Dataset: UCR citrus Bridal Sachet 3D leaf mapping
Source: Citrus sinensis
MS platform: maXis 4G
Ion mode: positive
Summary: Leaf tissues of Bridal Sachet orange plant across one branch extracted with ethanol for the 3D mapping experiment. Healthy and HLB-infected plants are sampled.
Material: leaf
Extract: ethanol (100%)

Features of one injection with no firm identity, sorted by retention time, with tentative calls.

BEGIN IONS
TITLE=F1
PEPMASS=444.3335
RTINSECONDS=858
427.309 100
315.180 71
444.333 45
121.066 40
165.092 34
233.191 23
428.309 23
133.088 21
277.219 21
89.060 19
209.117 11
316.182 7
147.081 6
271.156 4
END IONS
The ion is C24H46NO6+.
Assigned peaks: 444.333: C24H46NO6+ precursor | 315.180: C16H27O6+ loss of C8H19N | 209.117: C12H17O3+ | 165.092: C10H13O2+ | 147.081: C10H11O+ | 121.066: C8H9O+

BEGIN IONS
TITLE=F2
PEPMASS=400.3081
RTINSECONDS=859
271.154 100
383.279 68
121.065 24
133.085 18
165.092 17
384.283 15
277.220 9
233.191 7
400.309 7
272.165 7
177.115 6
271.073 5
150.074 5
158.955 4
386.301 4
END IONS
Tentatively Triton X-45(n=4), CC(C)(C)CC(C)(C)c1ccc(OCCOCCOCCOCCO)cc1 (C22H38O5, [M+NH4]+). Class: Benzene and substituted derivatives.
Assigned peaks: 383.279: C22H39O5+ loss of NH3 | 271.154: C14H23O5+ loss of C8H19N | 121.065: C8H9O+
Structure candidates for C22H38O5 [M+NH4]+, most likely first: Triton X-45(n=4), CC(C)(C)CC(C)(C)c1ccc(OCCOCCOCCOCCO)cc1 0.67 | CCCCCC(C)(C)c1ccc(OCCOCCOCCOCCO)cc1 0.03 | none of these 0.30

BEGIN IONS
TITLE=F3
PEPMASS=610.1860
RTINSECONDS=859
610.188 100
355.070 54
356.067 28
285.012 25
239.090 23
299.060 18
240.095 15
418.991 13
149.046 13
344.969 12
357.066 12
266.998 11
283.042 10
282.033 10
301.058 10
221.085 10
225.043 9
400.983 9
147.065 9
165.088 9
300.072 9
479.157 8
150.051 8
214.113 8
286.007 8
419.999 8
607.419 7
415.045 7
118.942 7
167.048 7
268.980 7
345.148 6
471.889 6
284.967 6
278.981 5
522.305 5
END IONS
Reads as siloxane background ion. This scan alone may not settle the call.

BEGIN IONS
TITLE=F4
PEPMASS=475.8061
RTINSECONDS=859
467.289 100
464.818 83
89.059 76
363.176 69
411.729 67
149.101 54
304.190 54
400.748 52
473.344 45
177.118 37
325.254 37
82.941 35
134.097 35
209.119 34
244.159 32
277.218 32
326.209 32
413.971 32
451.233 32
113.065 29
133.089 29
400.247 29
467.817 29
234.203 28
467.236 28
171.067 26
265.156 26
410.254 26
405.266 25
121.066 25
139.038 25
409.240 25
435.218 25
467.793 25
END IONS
By mass alone: 134.097 C9H12N+, 89.059 C4H9O2+. Often a marker: 89.059 (polyethylene glycol unit); isomers are possible.

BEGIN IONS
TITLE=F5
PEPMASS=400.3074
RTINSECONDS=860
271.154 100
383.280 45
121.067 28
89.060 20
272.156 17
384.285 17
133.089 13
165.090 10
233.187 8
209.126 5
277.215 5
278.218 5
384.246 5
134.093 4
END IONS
Tentatively Triton X-45(n=4), CC(C)(C)CC(C)(C)c1ccc(OCCOCCOCCOCCO)cc1 (C22H38O5, [M+NH4]+). Class: Benzene and substituted derivatives.
Assigned peaks: 383.280: C22H39O5+ loss of NH3 | 271.154: C14H23O5+ loss of C8H19N | 165.090: C10H13O2+
Structure candidates for C22H38O5 [M+NH4]+, most likely first: Triton X-45(n=4), CC(C)(C)CC(C)(C)c1ccc(OCCOCCOCCOCCO)cc1 0.66 | CCCCCC(C)(C)c1ccc(OCCOCCOCCOCCO)cc1 0.03 | none of these 0.31

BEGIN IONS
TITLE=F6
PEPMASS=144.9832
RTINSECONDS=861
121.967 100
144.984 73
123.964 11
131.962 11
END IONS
Reads as inorganic or metal-containing ion. This scan alone may not settle the call.

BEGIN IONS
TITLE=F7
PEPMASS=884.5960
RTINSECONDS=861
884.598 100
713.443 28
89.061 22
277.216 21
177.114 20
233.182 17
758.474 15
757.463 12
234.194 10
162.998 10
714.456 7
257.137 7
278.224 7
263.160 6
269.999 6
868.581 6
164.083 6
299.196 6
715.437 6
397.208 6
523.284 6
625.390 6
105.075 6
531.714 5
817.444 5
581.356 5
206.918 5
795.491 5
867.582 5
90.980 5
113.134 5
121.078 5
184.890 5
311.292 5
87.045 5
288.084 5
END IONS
By mass alone: 89.061 C4H9O2+, 87.045 C4H7O2+. Often a marker: 89.061 (polyethylene glycol unit); isomers are possible.

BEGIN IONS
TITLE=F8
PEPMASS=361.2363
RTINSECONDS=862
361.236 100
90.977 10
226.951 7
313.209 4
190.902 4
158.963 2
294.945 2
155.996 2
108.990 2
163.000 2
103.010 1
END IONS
Ion formula probably C20H34NaO4+. This scan alone may not settle the call.
